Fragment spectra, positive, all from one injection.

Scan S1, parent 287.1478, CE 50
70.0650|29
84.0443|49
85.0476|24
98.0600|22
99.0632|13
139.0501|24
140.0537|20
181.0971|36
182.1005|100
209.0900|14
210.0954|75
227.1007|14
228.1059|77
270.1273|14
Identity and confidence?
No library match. Formula: undetermined. Fragments with one fitting formula: 139.0501 C6H7N2O2+, 98.0600 C5H8NO+, 84.0443 C4H6NO+, 70.0650 C4H8N+. Possible markers: 84.0443 (glutamate or glutamine fragment), 70.0650 (proline immonium). The spectrum may be mixed. tR 565 s.

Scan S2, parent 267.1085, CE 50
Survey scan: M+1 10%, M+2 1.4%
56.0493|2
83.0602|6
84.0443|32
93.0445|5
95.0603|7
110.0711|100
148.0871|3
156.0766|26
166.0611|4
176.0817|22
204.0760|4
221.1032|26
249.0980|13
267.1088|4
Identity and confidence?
Tentatively O=C1CCC(C(=O)NC(Cc2cnc[nH]2)C(=O)O)N1 or a related isomer (C11H14N4O4, [M+H]+). tR 562 s.
Candidates for C11H14N4O4 [M+H]+, with the chance of each: 0.37 O=C1CCC(C(=O)NC(Cc2cnc[nH]2)C(=O)O)N1 | 0.63 other

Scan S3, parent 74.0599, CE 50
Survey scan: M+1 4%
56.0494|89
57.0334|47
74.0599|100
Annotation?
Likely formula C3H7NO ([M+H]+, ion C3H8NO+). tR 563 s.
Candidates for C3H7NO [M+H]+, with the chance of each: 0.22 Aminoacetone, CC(=O)CN | 0.09 Propanamide, CCC(N)=O | 0.03 2-aminoprop-2-en-1-ol, C=C(N)CO | 0.66 other

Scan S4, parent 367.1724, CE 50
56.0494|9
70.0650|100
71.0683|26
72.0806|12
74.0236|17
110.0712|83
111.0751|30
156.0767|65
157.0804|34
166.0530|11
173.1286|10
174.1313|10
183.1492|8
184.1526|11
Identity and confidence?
Likely formula C14H27N3O6S ([M+H]+, ion C14H28N3O6S+). The selected precursor is its M+1 isotope peak. The spectrum may be mixed. tR 561 s.

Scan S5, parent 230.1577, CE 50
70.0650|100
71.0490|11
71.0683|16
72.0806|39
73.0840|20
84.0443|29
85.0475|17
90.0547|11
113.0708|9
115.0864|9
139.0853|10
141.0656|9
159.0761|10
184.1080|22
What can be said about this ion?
Likely formula C11H20N2O3 ([M+H]+, ion C11H21N2O3+). Class: Carboxylic acids and derivatives. The selected precursor is its M+1 isotope peak. The spectrum may be mixed. tR 563 s.

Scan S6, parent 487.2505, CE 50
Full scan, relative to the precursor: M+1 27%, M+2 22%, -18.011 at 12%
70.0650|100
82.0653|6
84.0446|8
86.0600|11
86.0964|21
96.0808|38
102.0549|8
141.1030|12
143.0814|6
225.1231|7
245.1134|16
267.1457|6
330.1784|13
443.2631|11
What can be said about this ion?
Likely formula C10H17N3O4 ([2M+H]+, ion C20H35N6O8+). This ion alone may not settle the call. tR 562 s.

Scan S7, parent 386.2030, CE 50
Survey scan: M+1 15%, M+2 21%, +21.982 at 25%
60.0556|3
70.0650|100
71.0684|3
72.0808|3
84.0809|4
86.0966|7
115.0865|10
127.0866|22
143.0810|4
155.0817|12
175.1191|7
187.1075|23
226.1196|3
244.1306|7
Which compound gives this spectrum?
Likely formula C16H27N5O6 ([M+H]+, ion C16H28N5O6+). Class: Polypeptides. tR 564 s.
Candidates for C16H27N5O6 [M+H]+, with the chance of each: 0.17 CC(N)C(=O)NC(C)C(=O)NCC(=O)N1CCCC1C(=O)NC(C)C(=O)O (in silico) | 0.83 other

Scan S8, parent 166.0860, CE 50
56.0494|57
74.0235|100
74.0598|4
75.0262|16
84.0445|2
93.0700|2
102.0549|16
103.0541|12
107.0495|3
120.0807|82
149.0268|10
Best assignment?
Likely Phenylalanine, NC(Cc1ccccc1)C(=O)O (C9H11NO2, [M+H]+). The spectrum may be mixed. tR 565 s.
Candidates for C9H11NO2 [M+H]+, with the chance of each: 0.85 Phenylalanine, NC(Cc1ccccc1)C(=O)O | 0.15 other

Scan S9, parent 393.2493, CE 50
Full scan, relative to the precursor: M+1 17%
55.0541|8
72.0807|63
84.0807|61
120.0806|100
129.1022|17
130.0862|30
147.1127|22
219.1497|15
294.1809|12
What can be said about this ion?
Tentatively valylphenylalanyllysine, CC(C)C(N)C(=O)NC(Cc1ccccc1)C(=O)NC(CCCCN)C(=O)O or a related isomer (C20H32N4O4, [M+H]+). Class: Polypeptides. tR 566 s.
Candidates for C20H32N4O4 [M+H]+, with the chance of each: 0.69 valylphenylalanyllysine, CC(C)C(N)C(=O)NC(Cc1ccccc1)C(=O)NC(CCCCN)C(=O)O | 0.31 other

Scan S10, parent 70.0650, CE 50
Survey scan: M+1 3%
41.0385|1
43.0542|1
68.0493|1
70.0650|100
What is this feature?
Ion formula C4H8N+; adduct and structure open. tR 561 s.

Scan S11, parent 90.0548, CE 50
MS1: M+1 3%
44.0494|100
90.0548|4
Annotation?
Likely formula C3H7NO2 ([M+H]+, ion C3H8NO2+). A better scan would help confirm this. tR 563 s.
Candidates for C3H7NO2 [M+H]+, with the chance of each: 0.33 Sarcosine, CNCC(=O)O | 0.67 other

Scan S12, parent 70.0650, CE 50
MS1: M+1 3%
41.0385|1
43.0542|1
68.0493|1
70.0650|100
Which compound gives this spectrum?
Ion formula C4H8N+; adduct and structure open. May be an in-source fragment. tR 566 s.

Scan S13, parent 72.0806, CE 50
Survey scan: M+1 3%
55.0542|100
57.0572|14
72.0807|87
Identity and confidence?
Ion formula C4H10N+; adduct and structure open. tR 566 s.

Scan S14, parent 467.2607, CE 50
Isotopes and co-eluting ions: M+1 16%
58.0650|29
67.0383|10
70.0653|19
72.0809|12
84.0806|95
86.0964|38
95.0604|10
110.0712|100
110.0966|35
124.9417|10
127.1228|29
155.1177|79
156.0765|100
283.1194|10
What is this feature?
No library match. Formula candidates: C21H35N6O6+ (score 0.83, explains 88%). If right, neutral C21H34N6O6, [M+H]+. Fragments with one fitting formula: 156.0765 C6H10N3O2+, 155.1177 C8H15N2O+, 110.0712 C5H8N3+, 86.0964 C5H12N+, 84.0806 C5H10N+. Possible markers: 110.0712 (histidine immonium), 86.0964 (leucine or isoleucine immonium), 84.0806 (lysine or pipecolate immonium). tR 565 s.

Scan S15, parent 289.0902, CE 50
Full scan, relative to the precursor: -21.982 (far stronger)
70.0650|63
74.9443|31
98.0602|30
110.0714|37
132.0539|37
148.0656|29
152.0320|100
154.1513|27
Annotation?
Ion formula probably C11H14N4NaO4+. tR 564 s.

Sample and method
MS platform: Thermo Orbitrap Exploris 240
This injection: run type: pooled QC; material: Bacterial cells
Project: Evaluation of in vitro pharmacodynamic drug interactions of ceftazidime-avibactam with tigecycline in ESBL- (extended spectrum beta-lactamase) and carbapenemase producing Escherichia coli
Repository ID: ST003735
